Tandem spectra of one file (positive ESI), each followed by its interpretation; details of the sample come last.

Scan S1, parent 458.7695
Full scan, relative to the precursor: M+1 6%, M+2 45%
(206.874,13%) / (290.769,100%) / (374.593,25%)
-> Likely inorganic or metal-containing ion. A better scan would help confirm this. (p = 0.78). Retention time: 648 s. Collision energy 35.

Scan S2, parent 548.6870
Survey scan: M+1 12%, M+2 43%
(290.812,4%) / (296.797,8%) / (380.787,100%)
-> Likely inorganic or metal-containing ion. (p = 0.65). Retention time: 651 s. Collision energy 35.

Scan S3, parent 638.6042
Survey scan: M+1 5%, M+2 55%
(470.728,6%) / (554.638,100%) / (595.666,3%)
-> Likely inorganic or metal-containing ion. (p = 0.65). Retention time: 658 s. Collision energy 35.

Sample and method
Listed for the study as a whole: Petroselinum crispum, blank sample
Acquired on: LTQ-FT (Thermo Fisher Scientific)
Sample metadata: treatment: cultivation shelf grown; tissue: shoot; organism: Petroselinum crispum
Title: LC-MS analysis of parsley
